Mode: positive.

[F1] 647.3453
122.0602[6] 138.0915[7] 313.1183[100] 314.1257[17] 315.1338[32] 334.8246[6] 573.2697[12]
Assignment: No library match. No confident formula. Small ions: 138.0915 C8H12NO+, 122.0602 C7H8NO+. It comes off at 5.9 min.

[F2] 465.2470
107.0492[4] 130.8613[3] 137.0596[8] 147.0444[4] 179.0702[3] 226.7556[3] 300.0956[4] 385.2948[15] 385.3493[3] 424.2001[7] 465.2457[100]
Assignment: Ion formula probably C23H38NaO8+. May be an in-source fragment. It comes off at 6.1 min.

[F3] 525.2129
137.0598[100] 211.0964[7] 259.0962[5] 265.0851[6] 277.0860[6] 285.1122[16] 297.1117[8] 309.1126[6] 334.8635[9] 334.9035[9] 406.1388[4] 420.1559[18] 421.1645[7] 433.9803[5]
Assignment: Ion formula probably C29H33O9+. A better scan would help confirm this. Confidence 0.76. It comes off at 6.2 min.
Peak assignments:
- 421.1645: C25H25O6+ (loss of C4H8O3)
- 420.1559: C25H24O6+•
- 309.1126: C19H17O4+
- 297.1117: C18H17O4+
- 285.1122: C17H17O4+
- 277.0860: C18H13O3+
- 265.0851: C17H13O3+
- 259.0962: C15H15O4+
- 211.0964: C11H15O4+
- 137.0598: C8H9O2+

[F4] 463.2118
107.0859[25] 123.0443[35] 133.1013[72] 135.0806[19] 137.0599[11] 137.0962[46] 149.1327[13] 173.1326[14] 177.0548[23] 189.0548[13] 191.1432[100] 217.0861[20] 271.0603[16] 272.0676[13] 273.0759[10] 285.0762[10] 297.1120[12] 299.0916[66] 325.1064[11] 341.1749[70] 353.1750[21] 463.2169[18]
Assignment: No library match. Tentative formulas, best first: C28H31O6+, score 0.83. If C28H31O6+: peaks explained: 353.1750 C22H25O4+, 341.1749 C21H25O4+, 325.1064 C19H17O5+, 299.0916 C17H15O5+, 297.1120 C18H17O4+, 285.0762 C16H13O5+, 273.0759 C15H13O5+, 271.0603 C15H11O5+, 217.0861 C13H13O3+, 191.1432 C13H19O+, 189.0548 C11H9O3+, 177.0548 C10H9O3+, 173.1326 C13H17+, 149.1327 C11H17+, 137.0962 C9H13O+, 137.0599 C8H9O2+, 135.0806 C9H11O+, 133.1013 C10H13+, 123.0443 C7H7O2+, 107.0859 C8H11+. It comes off at 6.2 min.

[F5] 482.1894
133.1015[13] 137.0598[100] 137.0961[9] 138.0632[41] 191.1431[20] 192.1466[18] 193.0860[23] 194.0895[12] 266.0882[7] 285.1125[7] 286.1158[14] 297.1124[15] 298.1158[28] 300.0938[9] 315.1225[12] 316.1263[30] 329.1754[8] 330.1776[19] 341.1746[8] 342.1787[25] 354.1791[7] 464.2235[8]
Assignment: Ion formula probably C19H32NO13+. A better scan would help confirm this. Confidence 0.72. It comes off at 6.2 min.
Peak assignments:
- 330.1776: C12H28NO9+ (loss of C7H4O4)
- 315.1225: C18H19O5+ (loss of CH13NO8)
- 300.0938: C9H18NO10+ (loss of C10H14O3)
- 285.1125: C17H17O4+ (loss of C2H15NO9)
- 266.0882: C9H16NO8+
- 193.0860: C11H13O3+
- 191.1431: C13H19O+
- 137.0961: C9H13O+
- 137.0598: C8H9O2+
- 133.1015: C10H13+

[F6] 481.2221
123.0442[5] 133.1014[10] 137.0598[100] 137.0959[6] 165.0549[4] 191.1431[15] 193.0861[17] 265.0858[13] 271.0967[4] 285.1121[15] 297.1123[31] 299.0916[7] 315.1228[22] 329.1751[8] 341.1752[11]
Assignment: Ion formula probably C28H33O7+. Confidence 0.66. It comes off at 6.2 min.
Peak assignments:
- 341.1752: C21H25O4+ (loss of C7H8O3)
- 329.1751: C20H25O4+ (loss of C8H8O3)
- 315.1228: C18H19O5+ (loss of C10H14O2)
- 299.0916: C17H15O5+ (loss of C11H18O2)
- 297.1123: C18H17O4+ (loss of C10H16O3)
- 285.1121: C17H17O4+ (loss of C11H16O3)
- 271.0967: C16H15O4+
- 265.0858: C17H13O3+
- 193.0861: C11H13O3+
- 191.1431: C13H19O+
- 165.0549: C9H9O3+
- 137.0959: C9H13O+
- 137.0598: C8H9O2+
- 133.1014: C10H13+
- 123.0442: C7H7O2+

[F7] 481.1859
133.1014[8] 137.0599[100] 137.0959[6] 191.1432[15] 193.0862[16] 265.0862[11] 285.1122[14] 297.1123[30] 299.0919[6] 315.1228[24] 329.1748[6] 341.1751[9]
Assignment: Ion formula probably C27H29O8+. Confidence 0.86. It comes off at 6.2 min.
Peak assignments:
- 341.1751: C21H25O4+ (loss of C6H4O4)
- 329.1748: C20H25O4+ (loss of C7H4O4)
- 315.1228: C18H19O5+ (loss of C9H10O3)
- 299.0919: C17H15O5+ (loss of C10H14O3)
- 297.1123: C18H17O4+ (loss of C9H12O4)
- 285.1122: C17H17O4+ (loss of C10H12O4)
- 265.0862: C17H13O3+
- 193.0862: C11H13O3+
- 191.1432: C13H19O+
- 137.0959: C9H13O+
- 137.0599: C8H9O2+
- 133.1014: C10H13+

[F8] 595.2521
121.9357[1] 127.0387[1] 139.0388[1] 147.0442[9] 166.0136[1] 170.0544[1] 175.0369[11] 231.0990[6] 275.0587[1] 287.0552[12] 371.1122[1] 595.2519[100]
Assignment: Ion formula probably C31H40NaO10+. A better scan would help confirm this. Confidence 0.74. It comes off at 6.2 min.
Peak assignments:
- 595.2519: C31H40NaO10+ precursor
- 287.0552: C15H11O6+
- 231.0990: C12H16NaO3+
- 175.0369: C8H8NaO3+
- 147.0442: C9H7O2+
- 139.0388: C7H7O3+
- 127.0387: C6H7O3+

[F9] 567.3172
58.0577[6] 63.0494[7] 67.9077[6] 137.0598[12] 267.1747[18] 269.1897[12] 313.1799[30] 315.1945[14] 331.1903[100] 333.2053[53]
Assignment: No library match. Tentative formulas, best first: C30H47O10+, score 0.73. If C30H47O10+: main product ions: 333.2053 C20H29O4+, 331.1903 C20H27O4+, 315.1945 C20H27O3+, 313.1799 C20H25O3+, 269.1897 C19H25O+, 267.1747 C19H23O+, 137.0598 C8H9O2+. It comes off at 6.2 min.

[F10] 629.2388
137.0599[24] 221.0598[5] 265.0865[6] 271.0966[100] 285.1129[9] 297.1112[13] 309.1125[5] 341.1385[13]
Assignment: Ion formula probably C36H37O10+. Confidence 0.53. It comes off at 6.2 min.
Peak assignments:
- 341.1385: C20H21O5+
- 309.1125: C19H17O4+
- 297.1112: C18H17O4+
- 285.1129: C17H17O4+
- 271.0966: C16H15O4+
- 265.0865: C17H13O3+
- 221.0598: C15H9O2+
- 137.0599: C8H9O2+

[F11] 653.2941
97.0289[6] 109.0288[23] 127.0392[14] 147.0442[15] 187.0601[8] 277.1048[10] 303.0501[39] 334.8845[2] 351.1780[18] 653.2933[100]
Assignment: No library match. Tentative formulas, best first: C34H46NaO11+, score 0.17. Small ions: 127.0392 C6H7O3+, 109.0288 C6H5O2+, 97.0289 C5H5O2+. It comes off at 6.2 min.

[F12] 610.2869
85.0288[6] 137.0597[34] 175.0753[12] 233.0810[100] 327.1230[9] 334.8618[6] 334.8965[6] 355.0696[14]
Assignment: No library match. Tentative formulas, best first: C30H44NO12+, score 0.28. Small ions: 85.0288 C4H5O2+. It comes off at 6.3 min.

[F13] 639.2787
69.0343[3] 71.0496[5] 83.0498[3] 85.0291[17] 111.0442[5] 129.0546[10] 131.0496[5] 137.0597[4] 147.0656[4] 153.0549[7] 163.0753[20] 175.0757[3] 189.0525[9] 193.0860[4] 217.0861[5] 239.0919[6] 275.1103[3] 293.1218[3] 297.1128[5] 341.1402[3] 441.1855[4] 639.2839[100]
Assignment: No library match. No confident formula. Small ions: 153.0549 C8H9O3+, 111.0442 C6H7O2+, 85.0291 C4H5O2+, 83.0498 C5H7O+, 71.0496 C4H7O+, 69.0343 C4H5O+. It comes off at 6.3 min.

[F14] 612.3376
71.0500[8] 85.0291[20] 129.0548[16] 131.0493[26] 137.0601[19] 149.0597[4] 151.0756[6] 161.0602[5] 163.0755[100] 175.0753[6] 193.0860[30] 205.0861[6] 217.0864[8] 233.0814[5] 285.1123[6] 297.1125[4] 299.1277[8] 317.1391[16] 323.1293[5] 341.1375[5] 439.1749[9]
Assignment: Ion formula probably C31H50NO11+. Confidence 0.58. It comes off at 6.3 min.
Peak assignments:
- 323.1293: C20H19O4+
- 317.1391: C18H21O5+
- 299.1277: C18H19O4+
- 297.1125: C18H17O4+
- 285.1123: C17H17O4+
- 233.0814: C13H13O4+
- 217.0864: C13H13O3+
- 205.0861: C12H13O3+
- 193.0860: C11H13O3+
- 175.0753: C11H11O2+
- 163.0755: C10H11O2+
- 161.0602: C10H9O2+
- 151.0756: C9H11O2+
- 149.0597: C9H9O2+
- 137.0601: C8H9O2+
- 131.0493: C9H7O+
- 129.0548: C6H9O3+
- 85.0291: C4H5O2+
- 71.0500: C4H7O+

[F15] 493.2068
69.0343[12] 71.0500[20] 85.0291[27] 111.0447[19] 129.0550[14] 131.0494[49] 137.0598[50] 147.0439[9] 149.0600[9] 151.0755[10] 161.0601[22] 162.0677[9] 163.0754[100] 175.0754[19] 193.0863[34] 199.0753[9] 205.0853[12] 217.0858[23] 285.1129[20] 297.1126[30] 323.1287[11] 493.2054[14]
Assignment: Likely formula C25H32O10 ([M+H]+, ion C25H33O10+). Confidence 0.81. It comes off at 6.3 min.
Peak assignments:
- 493.2054: C25H33O10+ precursor
- 297.1126: C18H17O4+ (loss of C7H16O6)
- 285.1129: C17H17O4+
- 217.0858: C13H13O3+
- 205.0853: C12H13O3+
- 199.0753: C13H11O2+
- 193.0863: C11H13O3+
- 175.0754: C11H11O2+
- 163.0754: C10H11O2+
- 161.0601: C10H9O2+
- 151.0755: C9H11O2+
- 149.0600: C9H9O2+
- 147.0439: C9H7O2+
- 137.0598: C8H9O2+
- 131.0494: C9H7O+
- 129.0550: C6H9O3+
- 111.0447: C6H7O2+
- 85.0291: C4H5O2+
- 71.0500: C4H7O+
- 69.0343: C4H5O+

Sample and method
Species: Pinus banksiana
Mass spectrometer: Orbitrap Fusion
Run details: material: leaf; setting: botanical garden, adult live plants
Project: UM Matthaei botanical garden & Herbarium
